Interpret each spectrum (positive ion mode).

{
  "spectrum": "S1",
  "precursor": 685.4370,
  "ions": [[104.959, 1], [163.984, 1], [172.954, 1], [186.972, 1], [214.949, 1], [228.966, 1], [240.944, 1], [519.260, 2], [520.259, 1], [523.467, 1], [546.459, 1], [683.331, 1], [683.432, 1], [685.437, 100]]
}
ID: Composition C42H63NaO4P+; not identified further. This ion alone may not settle the call. Retention 7.1 min.

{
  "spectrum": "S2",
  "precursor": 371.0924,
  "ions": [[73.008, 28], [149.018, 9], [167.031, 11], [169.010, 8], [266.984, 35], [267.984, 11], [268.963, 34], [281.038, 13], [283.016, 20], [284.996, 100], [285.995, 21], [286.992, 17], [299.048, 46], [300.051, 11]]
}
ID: Likely iron adduct ion: FeC14H23N2O6+. This scan alone may not settle the call. Estimated probability 0.66. Retention 6.2 min.

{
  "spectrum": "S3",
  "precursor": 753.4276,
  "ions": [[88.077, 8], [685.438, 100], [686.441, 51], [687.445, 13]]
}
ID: Formula candidates: C40H67O9P2+ (85% of fragment height). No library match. Retention 8.4 min.

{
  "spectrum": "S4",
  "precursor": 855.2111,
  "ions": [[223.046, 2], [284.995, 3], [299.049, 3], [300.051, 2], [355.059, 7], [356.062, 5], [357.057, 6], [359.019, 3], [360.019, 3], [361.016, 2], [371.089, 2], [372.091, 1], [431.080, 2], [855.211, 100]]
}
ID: Best ion formula, uncertain: C42H40NaO18+. This scan alone may not settle the call. Estimated probability 0.77. Retention 7.6 min.
Assigned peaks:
855.211 = precursor
371.089 = C21H16NaO5+
361.016 = C14H10NaO10+
357.057 = C16H14NaO8+
284.995 = C3H9O15+
223.046 = C7H11O8+

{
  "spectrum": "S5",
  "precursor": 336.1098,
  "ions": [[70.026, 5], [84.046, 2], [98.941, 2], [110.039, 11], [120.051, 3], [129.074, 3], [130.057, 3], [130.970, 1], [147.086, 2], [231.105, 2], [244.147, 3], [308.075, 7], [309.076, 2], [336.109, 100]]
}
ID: No confident formula. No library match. Retention 4.4 min.

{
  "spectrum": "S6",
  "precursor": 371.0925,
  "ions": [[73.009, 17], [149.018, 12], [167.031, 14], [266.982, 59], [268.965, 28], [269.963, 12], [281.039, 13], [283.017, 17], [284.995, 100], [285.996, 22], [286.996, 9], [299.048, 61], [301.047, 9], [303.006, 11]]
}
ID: Likely iron adduct ion: FeC14H23N2O6+. This scan alone may not settle the call. Estimated probability 0.66. Retention 6.2 min.

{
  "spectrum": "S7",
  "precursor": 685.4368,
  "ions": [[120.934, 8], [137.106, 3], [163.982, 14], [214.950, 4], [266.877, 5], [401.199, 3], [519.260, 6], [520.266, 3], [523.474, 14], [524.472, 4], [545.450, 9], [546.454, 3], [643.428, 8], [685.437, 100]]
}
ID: Composition C42H63NaO4P+; not identified further. This ion alone may not settle the call. Retention 6.5 min.

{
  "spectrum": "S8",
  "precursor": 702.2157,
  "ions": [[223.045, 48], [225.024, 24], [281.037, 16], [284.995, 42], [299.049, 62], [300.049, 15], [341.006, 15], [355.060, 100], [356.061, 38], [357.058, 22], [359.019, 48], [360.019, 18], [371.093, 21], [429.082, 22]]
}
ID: Formula candidates: C32H36N3O15+ (93% of fragment height). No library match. Retention 6.9 min.

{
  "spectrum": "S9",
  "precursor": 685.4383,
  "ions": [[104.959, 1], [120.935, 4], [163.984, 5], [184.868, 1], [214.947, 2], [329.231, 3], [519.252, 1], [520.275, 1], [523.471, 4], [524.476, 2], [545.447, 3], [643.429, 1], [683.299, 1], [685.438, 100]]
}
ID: Best ion formula, uncertain: C42H63NaO4P+. This ion alone may not settle the call. Retention 6.6 min.

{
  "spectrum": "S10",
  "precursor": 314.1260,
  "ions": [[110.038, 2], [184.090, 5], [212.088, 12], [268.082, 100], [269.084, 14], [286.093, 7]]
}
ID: No confident formula. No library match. Retention 4.4 min.

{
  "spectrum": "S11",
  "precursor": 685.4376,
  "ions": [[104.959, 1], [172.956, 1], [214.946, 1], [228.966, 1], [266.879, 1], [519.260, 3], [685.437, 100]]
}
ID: Best ion formula, uncertain: C42H63NaO4P+. This ion alone may not settle the call. Retention 7.2 min.

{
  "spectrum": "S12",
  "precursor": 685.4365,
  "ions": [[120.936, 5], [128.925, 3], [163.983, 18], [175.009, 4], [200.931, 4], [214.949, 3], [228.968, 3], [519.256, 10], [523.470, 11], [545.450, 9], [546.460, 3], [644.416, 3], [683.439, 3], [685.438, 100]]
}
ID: Composition C42H63NaO4P+; not identified further. This ion alone may not settle the call. Retention 6.4 min.

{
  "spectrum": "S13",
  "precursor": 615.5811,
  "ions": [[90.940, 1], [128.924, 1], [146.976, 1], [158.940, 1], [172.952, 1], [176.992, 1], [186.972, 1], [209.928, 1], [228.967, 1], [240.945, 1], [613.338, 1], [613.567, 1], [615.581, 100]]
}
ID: Likely inorganic or metal-containing ion. Estimated probability 0.65. Retention 9.0 min.

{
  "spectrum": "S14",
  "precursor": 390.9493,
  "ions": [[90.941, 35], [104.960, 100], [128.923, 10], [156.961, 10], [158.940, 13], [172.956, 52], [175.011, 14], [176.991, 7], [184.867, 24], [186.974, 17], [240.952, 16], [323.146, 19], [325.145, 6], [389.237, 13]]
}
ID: Likely inorganic or metal-containing ion. Estimated probability 0.80. Retention 7.4 min.

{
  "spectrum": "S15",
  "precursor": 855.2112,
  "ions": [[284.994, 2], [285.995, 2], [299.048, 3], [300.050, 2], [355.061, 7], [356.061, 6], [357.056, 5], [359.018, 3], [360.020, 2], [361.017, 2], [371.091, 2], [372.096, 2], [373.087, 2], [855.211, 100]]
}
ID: Best ion formula, uncertain: C42H40NaO18+. This scan alone may not settle the call. Estimated probability 0.82. Retention 7.5 min.
Assigned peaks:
855.211 = precursor
372.096 = C21H17NaO5+•
361.017 = C14H10NaO10+
285.995 = C10H6O10+•
284.994 = C3H9O15+

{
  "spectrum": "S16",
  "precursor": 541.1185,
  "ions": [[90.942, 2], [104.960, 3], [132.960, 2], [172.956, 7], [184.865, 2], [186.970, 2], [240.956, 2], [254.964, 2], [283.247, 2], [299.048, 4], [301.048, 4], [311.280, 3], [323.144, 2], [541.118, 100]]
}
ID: Likely inorganic or metal-containing ion. This scan alone may not settle the call. Estimated probability 0.78. Retention 7.7 min.

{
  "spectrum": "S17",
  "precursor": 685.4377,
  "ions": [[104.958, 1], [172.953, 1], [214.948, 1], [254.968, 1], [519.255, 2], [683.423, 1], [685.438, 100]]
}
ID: Best ion formula, uncertain: C42H63NaO4P+. This ion alone may not settle the call. Retention 7.2 min.

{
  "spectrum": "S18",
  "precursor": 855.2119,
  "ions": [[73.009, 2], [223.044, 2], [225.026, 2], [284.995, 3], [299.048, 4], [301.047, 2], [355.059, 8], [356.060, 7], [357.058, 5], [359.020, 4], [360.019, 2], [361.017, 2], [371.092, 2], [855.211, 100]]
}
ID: Best ion formula, uncertain: C42H40NaO18+. This scan alone may not settle the call. Estimated probability 0.81. Retention 7.6 min.
Assigned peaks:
855.211 = precursor
371.092 = C23H15O5+
357.058 = C16H14NaO8+
301.047 = C17H10NaO4+
284.995 = C3H9O15+
223.044 = C7H11O8+

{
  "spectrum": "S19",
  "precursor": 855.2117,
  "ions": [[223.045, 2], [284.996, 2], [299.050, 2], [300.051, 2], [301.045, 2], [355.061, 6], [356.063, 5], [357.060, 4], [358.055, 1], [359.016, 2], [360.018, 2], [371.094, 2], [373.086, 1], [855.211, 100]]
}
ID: Best ion formula, uncertain: C42H40NaO18+. Estimated probability 0.56. Retention 7.5 min.
Assigned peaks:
855.211 = precursor
371.094 = C14H20NaO10+
223.045 = C7H11O8+

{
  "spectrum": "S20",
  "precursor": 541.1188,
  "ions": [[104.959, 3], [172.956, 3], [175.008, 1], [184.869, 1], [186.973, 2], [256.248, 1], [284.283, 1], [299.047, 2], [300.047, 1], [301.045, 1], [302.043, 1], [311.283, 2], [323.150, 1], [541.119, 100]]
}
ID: Likely inorganic or metal-containing ion. This scan alone may not settle the call. Estimated probability 0.78. Retention 7.8 min.

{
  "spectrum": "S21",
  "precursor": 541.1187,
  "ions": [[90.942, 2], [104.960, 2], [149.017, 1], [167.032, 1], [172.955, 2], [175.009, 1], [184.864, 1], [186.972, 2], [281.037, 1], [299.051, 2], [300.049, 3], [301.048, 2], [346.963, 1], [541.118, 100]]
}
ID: Likely inorganic or metal-containing ion. This scan alone may not settle the call. Estimated probability 0.78. Retention 7.7 min.

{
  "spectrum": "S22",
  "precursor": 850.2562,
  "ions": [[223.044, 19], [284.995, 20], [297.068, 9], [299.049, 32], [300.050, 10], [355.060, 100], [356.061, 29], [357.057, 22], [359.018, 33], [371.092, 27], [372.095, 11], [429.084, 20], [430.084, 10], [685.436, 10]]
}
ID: Best ion formula, uncertain: C42H44NO18+. This ion alone may not settle the call. Estimated probability 0.85. Retention 7.6 min.
Assigned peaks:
371.092 = C23H15O5+
284.995 = C6H7NO12+•
223.044 = C7H11O8+

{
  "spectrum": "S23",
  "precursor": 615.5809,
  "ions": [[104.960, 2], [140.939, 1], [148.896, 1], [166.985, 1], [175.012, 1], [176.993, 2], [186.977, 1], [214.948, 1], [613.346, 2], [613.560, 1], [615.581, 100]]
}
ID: Likely inorganic or metal-containing ion. Estimated probability 0.65. Retention 9.0 min.

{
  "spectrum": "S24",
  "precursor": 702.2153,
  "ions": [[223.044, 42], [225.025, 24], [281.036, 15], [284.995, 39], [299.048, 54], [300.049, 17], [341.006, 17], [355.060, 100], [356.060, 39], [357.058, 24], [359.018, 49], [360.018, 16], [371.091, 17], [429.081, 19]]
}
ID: Formula candidates: C32H36N3O15+ (97% of fragment height). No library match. Retention 6.9 min.

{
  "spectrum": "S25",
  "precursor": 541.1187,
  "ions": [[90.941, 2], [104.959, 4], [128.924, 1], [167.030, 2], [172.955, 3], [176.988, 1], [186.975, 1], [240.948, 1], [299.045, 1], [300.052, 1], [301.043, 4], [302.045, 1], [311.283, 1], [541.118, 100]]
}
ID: Likely inorganic or metal-containing ion. This scan alone may not settle the call. Estimated probability 0.78. Retention 7.7 min.

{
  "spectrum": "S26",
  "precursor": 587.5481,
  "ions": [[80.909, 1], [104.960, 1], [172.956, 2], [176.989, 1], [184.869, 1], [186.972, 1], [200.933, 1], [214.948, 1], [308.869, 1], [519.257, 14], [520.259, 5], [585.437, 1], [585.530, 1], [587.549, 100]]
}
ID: Likely inorganic or metal-containing ion. This scan alone may not settle the call. Estimated probability 0.78. Retention 7.1 min.

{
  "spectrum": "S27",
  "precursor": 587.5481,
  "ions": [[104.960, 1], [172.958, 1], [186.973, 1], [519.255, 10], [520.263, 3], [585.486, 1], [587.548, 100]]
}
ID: Likely inorganic or metal-containing ion. This scan alone may not settle the call. Estimated probability 0.78. Retention 7.2 min.

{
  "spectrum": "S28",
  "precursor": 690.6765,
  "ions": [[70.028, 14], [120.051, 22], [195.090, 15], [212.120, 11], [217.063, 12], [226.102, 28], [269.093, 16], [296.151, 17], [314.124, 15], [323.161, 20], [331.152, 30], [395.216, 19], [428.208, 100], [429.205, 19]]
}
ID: No confident formula. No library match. Retention 4.4 min.

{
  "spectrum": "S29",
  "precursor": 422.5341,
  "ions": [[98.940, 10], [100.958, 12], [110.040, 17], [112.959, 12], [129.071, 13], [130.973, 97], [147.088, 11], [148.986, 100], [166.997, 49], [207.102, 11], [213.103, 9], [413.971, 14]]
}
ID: Likely inorganic or metal-containing ion. Estimated probability 0.80. Retention 4.8 min.

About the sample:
Mass spectrometer: impact HD
Run type: blank
Title: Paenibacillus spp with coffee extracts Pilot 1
Keywords: Paenibacillus, Coffee
